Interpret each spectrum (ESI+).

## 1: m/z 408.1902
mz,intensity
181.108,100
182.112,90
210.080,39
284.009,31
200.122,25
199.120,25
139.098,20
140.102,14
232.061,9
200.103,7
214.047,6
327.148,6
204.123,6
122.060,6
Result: Low-mass fragments fit 139.098 C6H11N4+, 122.060 C7H8NO+. No confident formula. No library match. tR 1.5 min.

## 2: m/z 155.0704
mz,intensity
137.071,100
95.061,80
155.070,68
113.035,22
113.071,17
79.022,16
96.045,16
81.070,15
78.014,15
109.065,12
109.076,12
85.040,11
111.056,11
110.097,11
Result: Tentative composition C8H11O3+. A better scan would help confirm this. Some main peaks are unassigned, so the spectrum may be mixed. tR 1.7 min.

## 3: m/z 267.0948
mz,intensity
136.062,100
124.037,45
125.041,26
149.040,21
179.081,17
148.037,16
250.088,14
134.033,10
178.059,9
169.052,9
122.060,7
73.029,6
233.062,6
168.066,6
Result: Low-mass fragments fit 168.066 C8H10NO3+, 136.062 C5H6N5+, 122.060 C7H8NO+, 73.029 C3H5O2+. No confident formula. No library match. tR 1.1 min.

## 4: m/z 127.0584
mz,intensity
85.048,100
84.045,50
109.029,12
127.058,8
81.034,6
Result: Mass differences fit C2H2O to 85.048. No confident formula. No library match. tR 1.8 min.

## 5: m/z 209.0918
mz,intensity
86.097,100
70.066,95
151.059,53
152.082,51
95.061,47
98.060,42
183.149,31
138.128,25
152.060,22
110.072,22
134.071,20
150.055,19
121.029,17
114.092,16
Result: Tentative composition C10H13N2O3+. Another ion of the same compound would help confirm this. tR 1.1 min.

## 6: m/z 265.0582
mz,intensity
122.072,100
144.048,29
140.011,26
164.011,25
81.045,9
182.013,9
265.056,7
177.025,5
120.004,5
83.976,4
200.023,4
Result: Low-mass fragments fit 122.072 C6H8N3+, 81.045 C4H5N2+. No confident formula. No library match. tR 1.1 min.

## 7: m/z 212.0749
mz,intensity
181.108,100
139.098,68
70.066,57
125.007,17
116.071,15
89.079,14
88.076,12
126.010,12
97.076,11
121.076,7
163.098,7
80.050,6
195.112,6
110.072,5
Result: Low-mass fragments fit 88.076 C4H10NO+, 80.050 C5H6N+. No confident formula. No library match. tR 1.3 min.

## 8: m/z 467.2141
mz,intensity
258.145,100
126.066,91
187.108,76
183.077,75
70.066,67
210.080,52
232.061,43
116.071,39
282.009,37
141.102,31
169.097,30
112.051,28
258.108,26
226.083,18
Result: Low-mass fragments fit 169.097 C8H13N2O2+, 141.102 C7H13N2O+, 126.066 C5H8N3O+, 116.071 C5H10NO2+, 112.051 C4H6N3O+. No confident formula. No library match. tR 1.3 min.

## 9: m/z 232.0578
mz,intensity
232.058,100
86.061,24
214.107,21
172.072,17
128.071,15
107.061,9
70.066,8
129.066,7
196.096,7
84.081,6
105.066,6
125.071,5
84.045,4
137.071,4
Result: Low-mass fragments fit 172.072 C6H10N3O3+, 129.066 C5H9N2O2+, 128.071 C6H10NO2+, 125.071 C6H9N2O+, 105.066 C3H9N2O2+, 86.061 C4H8NO+, 84.045 C4H6NO+. No confident formula. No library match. tR 1.0 min.

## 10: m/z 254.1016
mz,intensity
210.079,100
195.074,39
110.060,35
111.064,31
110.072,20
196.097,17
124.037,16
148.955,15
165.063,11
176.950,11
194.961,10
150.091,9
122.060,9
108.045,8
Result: Low-mass fragments fit 150.091 C9H12NO+, 122.060 C7H8NO+, 110.072 C5H8N3+, 110.060 C6H8NO+, 108.045 C6H6NO+. No confident formula. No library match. tR 1.5 min.

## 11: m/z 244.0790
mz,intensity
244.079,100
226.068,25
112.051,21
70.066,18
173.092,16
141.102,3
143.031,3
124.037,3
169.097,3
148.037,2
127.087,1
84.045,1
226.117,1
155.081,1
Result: Tentatively N-acetylglucosamine, CC(=O)NC1C(O)OC(CO)C(O)C1O or a related isomer (C8H15NO6, [M+Na]+). Likely class: Organooxygen compounds. (p = 0.52). tR 1.2 min.
Fragment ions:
m/z 70.066 C4H8N+
m/z 124.037 C4H7NNaO2+
m/z 143.031 C4H8NaO4+
m/z 226.068 C8H13NNaO5+ (loss of H2O)
m/z 244.079 C8H15NNaO6+ (precursor)
Possible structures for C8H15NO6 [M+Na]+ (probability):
N-acetylglucosamine, CC(=O)NC1C(O)OC(CO)C(O)C1O 0.34
N-Acetyl-D-Mannosamine, CC(=O)NC(C=O)C(O)C(O)C(O)CO 0.12
other 0.54

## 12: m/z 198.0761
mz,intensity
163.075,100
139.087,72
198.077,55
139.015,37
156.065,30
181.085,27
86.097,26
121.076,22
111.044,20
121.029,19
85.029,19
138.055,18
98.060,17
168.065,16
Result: Tentative composition C9H12NO4+. tR 1.2 min.

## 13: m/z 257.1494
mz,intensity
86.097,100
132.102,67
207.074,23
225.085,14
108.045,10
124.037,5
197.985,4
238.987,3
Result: Ion C12H21N2O4+, likely [M+H]+ of C12H20N2O4; structure open. Likely class: Carboxylic acids and derivatives. (p = 0.82). tR 1.9 min.
Fragment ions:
m/z 86.097 C5H12N+
m/z 108.045 C6H6NO+
m/z 132.102 C6H14NO2+

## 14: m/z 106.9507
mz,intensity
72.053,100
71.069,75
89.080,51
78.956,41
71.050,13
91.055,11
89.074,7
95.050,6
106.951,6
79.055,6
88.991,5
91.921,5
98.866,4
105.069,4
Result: Mass differences fit CO to 78.956. No confident formula. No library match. tR 1.0 min.

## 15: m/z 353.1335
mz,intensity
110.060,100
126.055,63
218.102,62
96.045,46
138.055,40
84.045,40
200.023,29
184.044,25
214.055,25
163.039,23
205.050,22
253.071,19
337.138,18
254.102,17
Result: Tentative composition C16H21N2O7+. A better scan would help confirm this. (p = 0.77). tR 1.8 min.
Fragment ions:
m/z 84.045 C4H6NO+
m/z 96.045 C5H6NO+
m/z 110.060 C6H8NO+
m/z 126.055 C6H8NO2+
m/z 138.055 C7H8NO2+
m/z 163.039 C9H7O3+
m/z 205.050 C11H9O4+
m/z 218.102 C9H16NO5+
m/z 253.071 C12H13O6+
m/z 254.102 C12H16NO5+ (loss of C4H5NO2)

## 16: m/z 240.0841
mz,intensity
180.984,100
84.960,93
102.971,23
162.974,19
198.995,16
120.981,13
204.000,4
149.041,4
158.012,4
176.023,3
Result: Tentative composition C9H15NNaO5+. Another ion of the same compound would help confirm this. Some main peaks are unassigned, so the spectrum may be mixed. tR 1.5 min.

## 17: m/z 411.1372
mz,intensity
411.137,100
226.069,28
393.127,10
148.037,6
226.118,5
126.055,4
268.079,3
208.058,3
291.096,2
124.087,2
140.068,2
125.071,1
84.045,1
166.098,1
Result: Mass differences fit H2O to 393.127, C8H13NO5 to 208.058. Low-mass fragments fit 126.055 C6H8NO2+, 124.087 C6H10N3+. No confident formula. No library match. tR 2.0 min.

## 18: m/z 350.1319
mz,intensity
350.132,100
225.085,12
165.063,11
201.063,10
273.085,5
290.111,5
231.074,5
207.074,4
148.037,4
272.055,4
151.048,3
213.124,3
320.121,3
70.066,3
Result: Mass differences fit CH2O to 320.121, C2H4O2 to 290.111. Candidate ion formulas, none certain: C14H21N3NaO6+ (87% of fragment height). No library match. tR 1.7 min.

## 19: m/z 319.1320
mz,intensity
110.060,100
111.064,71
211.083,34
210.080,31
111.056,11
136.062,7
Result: Low-mass fragments fit 136.062 C5H6N5+, 110.060 C6H8NO+. No confident formula. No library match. tR 1.3 min.

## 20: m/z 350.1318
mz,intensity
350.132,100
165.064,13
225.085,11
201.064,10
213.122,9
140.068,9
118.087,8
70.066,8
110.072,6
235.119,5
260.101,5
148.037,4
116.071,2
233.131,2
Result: Low-mass fragments fit 118.087 C5H12NO2+, 116.071 C5H10NO2+, 110.072 C5H8N3+. No confident formula. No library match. tR 1.1 min.

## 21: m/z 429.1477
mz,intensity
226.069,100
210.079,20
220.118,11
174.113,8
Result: Mass differences fit C8H13NO5 to 226.069. Candidate ion formulas, none certain: C22H25N2O5S+ (95% of fragment height); C16H26N2NaO10+ (95% of fragment height). Top candidate: [M+H]+ of C22H24N2O5S. Assuming C22H25N2O5S+: main product ions: 226.069 C14H12NS+, 220.118 C9H18NO5+, 210.079 C7H16NO4S+, 174.113 C8H16NO3+. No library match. tR 1.4 min.

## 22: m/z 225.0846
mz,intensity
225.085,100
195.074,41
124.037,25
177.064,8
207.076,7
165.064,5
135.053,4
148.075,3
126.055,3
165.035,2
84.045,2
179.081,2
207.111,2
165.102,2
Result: Mass differences fit H2O to 207.076, CH2O to 195.074, C2H4O2 to 165.064. Low-mass fragments fit 126.055 C6H8NO2+. Candidate ion formulas, none certain: C8H14N2NaO4+ (58% of fragment height). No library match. tR 1.8 min.

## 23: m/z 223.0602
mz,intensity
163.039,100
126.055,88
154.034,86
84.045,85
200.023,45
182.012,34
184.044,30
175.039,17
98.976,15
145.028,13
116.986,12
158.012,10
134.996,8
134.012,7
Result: Mass differences fit C2H4O2 to 163.039. Low-mass fragments fit 84.045 C4H6NO+. No confident formula. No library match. tR 1.9 min.

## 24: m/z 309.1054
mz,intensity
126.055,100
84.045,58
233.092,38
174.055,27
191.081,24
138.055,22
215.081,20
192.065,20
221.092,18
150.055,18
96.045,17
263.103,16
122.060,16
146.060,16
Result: Likely calcium adduct ion: CaC6H22N4O6Na+. (p = 0.57). tR 1.9 min.

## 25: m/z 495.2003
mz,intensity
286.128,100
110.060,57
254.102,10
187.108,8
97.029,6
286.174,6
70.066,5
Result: Low-mass fragments fit 110.060 C6H8NO+, 97.029 C5H5O2+. Candidate ion formulas, none certain: C20H35N2O10S+ (82% of fragment height). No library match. tR 1.3 min.

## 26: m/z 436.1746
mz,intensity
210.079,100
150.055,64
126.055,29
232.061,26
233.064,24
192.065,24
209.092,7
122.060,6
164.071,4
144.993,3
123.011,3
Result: Low-mass fragments fit 126.055 C6H8NO2+, 122.060 C7H8NO+. Candidate ion formulas, none certain: C17H30N3O8S+ (95% of fragment height). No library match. tR 1.4 min.

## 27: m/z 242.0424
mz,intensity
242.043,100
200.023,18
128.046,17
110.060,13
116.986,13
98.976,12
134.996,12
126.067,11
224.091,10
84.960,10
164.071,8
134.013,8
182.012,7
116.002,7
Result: Low-mass fragments fit 126.067 C5H8N3O+. No confident formula. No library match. tR 1.8 min.

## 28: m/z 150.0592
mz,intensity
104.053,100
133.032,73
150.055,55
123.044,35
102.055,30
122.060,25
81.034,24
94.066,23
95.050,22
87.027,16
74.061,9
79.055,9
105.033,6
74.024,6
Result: Mass differences fit NH3 to 133.032, CH2O2 to 104.053, CH4S to 102.055. Low-mass fragments fit 102.055 C4H8NO2+. No confident formula. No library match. tR 1.4 min.

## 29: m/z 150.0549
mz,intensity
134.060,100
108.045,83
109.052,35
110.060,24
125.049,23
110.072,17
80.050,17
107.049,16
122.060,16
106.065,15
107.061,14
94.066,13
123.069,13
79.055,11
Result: Ion formula C8H8NO2+; adduct and structure open. (p = 1.00). tR 1.2 min.
Fragment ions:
m/z 79.055 C6H7+ (loss of C2HNO2)
m/z 80.050 C5H6N+ (loss of C3H2O2)
m/z 94.066 C6H8N+ (loss of C2O2)
m/z 106.065 C7H8N+ (loss of CO2)
m/z 107.049 C7H7O+ (loss of HNCO)
m/z 108.045 C6H6NO+ (loss of C2H2O)
m/z 109.052 C6H7NO+•
m/z 122.060 C7H8NO+ (loss of CO)

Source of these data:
Mass spectrometer: Q Exactive
Study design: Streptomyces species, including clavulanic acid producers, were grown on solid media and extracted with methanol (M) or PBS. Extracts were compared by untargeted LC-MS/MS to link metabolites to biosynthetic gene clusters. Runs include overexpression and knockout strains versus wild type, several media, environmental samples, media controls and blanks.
This injection: medium: YMS; run type: medium control; extract: methanol
Data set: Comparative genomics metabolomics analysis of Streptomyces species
